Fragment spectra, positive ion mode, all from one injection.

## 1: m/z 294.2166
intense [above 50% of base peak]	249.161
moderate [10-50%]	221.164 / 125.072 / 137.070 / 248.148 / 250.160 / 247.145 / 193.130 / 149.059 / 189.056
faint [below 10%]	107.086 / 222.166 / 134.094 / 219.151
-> Best ion formula, uncertain: C16H28N3O2+. A better scan would help confirm this. Elutes at 9.6 min.

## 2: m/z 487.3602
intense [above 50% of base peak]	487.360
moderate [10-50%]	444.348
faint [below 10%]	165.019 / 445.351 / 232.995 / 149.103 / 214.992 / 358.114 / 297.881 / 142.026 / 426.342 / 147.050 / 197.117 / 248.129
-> Best ion formula, uncertain: C25H52NaO7+. This ion alone may not settle the call. Elutes at 9.6 min.

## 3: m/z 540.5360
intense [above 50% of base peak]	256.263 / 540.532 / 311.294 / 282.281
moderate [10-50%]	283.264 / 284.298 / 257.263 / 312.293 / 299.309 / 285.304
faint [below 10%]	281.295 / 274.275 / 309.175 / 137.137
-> Best ion formula, uncertain: C34H70NO3+. A better scan would help confirm this. Elutes at 9.8 min.

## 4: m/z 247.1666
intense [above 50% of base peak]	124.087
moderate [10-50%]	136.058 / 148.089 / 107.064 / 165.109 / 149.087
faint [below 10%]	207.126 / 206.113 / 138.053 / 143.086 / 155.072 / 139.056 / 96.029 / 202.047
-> Ion formula C12H19N6+; adduct and structure open. A better scan would help confirm this. Elutes at 9.8 min.
Fragment ions: 124.087 = C6H10N3+

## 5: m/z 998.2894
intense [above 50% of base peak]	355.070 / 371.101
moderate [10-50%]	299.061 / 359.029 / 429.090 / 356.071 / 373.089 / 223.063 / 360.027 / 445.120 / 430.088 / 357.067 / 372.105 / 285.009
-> Reads as siloxane background ion. Elutes at 9.9 min.

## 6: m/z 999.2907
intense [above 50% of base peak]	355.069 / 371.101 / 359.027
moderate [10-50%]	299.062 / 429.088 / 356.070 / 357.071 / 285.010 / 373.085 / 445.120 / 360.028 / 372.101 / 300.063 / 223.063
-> Reads as siloxane background ion. Elutes at 10.0 min.

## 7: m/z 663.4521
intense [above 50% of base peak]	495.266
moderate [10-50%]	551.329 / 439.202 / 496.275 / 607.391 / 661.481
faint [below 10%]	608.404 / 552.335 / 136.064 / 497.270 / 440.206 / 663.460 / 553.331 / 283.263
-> Likely Tris(2,4-di-tert-butylphenyl)phosphate, CC(C)(C)c1ccc(OP(=O)(Oc2ccc(C(C)(C)C)cc2C(C)(C)C)Oc2ccc(C(C)(C)C)cc2C(C)(C)C)c(C(C)(C)C)c1 (C42H63O4P, [M+H]+). Class: Organic phosphoric acids and derivatives. Elutes at 10.1 min.
Fragment ions: 439.202 = C26H32O4P+; 495.266 = C30H40O4P+; 607.391 = C38H56O4P+
Candidates for C42H63O4P [M+H]+, with the chance of each: Tris(2,4-di-tert-butylphenyl)phosphate, CC(C)(C)c1ccc(OP(=O)(Oc2ccc(C(C)(C)C)cc2C(C)(C)C)Oc2ccc(C(C)(C)C)cc2C(C)(C)C)c(C(C)(C)C)c1: 0.80; other: 0.20

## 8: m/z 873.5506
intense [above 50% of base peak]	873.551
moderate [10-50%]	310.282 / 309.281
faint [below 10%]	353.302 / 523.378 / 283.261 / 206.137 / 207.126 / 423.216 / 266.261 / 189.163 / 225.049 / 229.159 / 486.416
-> Best ion formula, uncertain: C44H82NaO15+. This ion alone may not settle the call. Elutes at 10.1 min.

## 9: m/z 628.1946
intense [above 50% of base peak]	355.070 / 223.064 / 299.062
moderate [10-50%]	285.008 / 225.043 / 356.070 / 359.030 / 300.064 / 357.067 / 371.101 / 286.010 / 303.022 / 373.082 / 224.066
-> Reads as siloxane background ion. Elutes at 10.1 min.

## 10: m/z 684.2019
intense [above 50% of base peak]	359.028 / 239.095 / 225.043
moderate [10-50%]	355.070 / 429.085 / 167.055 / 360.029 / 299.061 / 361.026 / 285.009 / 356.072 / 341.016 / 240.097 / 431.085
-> Reads as siloxane background ion. Elutes at 10.4 min.

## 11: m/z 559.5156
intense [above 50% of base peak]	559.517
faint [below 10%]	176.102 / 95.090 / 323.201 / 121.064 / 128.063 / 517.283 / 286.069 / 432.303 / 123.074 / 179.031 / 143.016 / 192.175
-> Ion formula C34H68N2NaO2+; adduct and structure open. This ion alone may not settle the call. Elutes at 10.4 min.

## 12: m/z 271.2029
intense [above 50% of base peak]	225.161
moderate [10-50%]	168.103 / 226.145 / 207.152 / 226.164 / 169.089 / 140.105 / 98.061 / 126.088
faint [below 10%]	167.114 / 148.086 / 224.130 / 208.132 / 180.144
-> Precursor loses C2H7N to 226.145, C2H6O to 225.161. Formula: undetermined. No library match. Elutes at 10.8 min.

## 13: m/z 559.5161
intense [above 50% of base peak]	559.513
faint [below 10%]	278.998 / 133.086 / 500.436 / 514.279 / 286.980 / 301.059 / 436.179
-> Ion formula C34H68N2NaO2+; adduct and structure open. This ion alone may not settle the call. Elutes at 10.9 min.

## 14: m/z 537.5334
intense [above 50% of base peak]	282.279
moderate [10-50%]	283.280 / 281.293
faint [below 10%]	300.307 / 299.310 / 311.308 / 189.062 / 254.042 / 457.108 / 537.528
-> [M+H]+ of C34H68N2O2; a weak lead is N-[2-(hexadecanoylamino)ethyl]hexadecanamide, CCCCCCCCCCCCCCCC(=O)NCCNC(=O)CCCCCCCCCCCCCCC or something close to it. A better scan would help confirm this. Elutes at 11.4 min.
Fragment ions: 281.293 = C18H37N2+; 282.279 = C18H36NO+; 537.528 = C34H69N2O2+ precursor
Candidates for C34H68N2O2 [M+H]+, with the chance of each: N-[2-(hexadecanoylamino)ethyl]hexadecanamide, CCCCCCCCCCCCCCCC(=O)NCCNC(=O)CCCCCCCCCCCCCCC: 0.57; 2-hexyl-N-[2-(2-hexyldecanoylamino)ethyl]decanamide, CCCCCCCCC(CCCCCC)C(=O)NCCNC(=O)C(CCCCCC)CCCCCCCC: 0.03; other: 0.40

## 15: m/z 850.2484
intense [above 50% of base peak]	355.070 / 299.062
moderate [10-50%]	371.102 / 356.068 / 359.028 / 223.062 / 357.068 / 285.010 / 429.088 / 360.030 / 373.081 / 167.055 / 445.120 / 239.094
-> Reads as siloxane background ion. Elutes at 11.7 min.

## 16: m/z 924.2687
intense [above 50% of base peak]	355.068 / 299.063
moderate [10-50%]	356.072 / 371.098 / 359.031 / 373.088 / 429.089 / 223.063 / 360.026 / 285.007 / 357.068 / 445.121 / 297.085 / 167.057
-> Reads as siloxane background ion. Elutes at 12.4 min.

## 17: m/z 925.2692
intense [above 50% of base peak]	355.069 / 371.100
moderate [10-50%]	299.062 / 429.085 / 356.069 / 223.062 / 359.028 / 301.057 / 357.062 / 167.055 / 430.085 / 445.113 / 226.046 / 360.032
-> Reads as siloxane background ion. Elutes at 12.4 min.

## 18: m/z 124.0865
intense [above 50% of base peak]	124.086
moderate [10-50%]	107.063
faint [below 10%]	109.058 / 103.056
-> Best ion formula, uncertain: C6H10N3+. May be an in-source fragment. Elutes at 13.0 min.

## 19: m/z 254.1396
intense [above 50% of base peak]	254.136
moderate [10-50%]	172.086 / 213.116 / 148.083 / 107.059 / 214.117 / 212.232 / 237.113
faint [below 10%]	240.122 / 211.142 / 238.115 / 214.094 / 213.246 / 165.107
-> Precursor loses NH3 to 237.113. Fragments with one fitting formula: 172.086 C10H10N3+. Formula: undetermined. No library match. Elutes at 13.1 min.

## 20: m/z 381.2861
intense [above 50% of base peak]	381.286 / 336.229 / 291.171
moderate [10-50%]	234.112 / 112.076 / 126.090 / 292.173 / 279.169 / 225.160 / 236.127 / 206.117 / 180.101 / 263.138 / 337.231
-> Ion C20H37N4O3+, likely [M+H]+ of C20H36N4O3; structure open. Elutes at 13.1 min.

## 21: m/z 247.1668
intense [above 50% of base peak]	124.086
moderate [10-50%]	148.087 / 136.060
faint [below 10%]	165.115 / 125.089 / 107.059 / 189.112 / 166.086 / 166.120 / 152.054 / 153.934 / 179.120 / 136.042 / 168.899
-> Best ion formula, uncertain: C12H19N6+. This ion alone may not settle the call. Elutes at 13.1 min.
Fragment ions: 124.086 = C6H10N3+; 148.087 = C8H10N3+; 189.112 = C10H13N4+

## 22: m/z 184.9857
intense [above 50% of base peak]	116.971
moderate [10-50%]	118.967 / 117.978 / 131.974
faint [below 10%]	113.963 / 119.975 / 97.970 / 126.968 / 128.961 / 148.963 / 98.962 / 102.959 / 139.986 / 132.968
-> Reads as inorganic or metal-containing ion. Elutes at 13.1 min.

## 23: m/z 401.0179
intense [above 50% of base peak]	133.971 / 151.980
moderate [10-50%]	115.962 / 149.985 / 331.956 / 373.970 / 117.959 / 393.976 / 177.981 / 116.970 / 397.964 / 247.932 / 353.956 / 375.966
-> Reads as inorganic or metal-containing ion. Elutes at 13.5 min.

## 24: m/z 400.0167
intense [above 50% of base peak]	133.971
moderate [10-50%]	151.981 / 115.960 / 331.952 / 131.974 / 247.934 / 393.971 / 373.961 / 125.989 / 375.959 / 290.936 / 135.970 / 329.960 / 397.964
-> Reads as inorganic or metal-containing ion. Elutes at 13.5 min.

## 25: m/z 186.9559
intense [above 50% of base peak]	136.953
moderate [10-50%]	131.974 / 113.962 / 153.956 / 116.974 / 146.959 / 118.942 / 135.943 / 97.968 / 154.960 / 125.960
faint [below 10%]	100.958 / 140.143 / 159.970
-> Reads as inorganic or metal-containing ion. Elutes at 13.9 min.

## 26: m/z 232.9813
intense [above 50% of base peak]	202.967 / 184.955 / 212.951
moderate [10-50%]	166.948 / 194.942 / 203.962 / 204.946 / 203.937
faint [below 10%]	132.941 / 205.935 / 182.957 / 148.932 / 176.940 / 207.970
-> Reads as inorganic or metal-containing ion. Elutes at 14.0 min.

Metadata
Acquired on: maXis
This injection: time: day 6; extract: methanol-water (4:1); run type: medium control; medium: BHI broth, anaerobic
Title: C.acnes and S.aureus BHI coculture
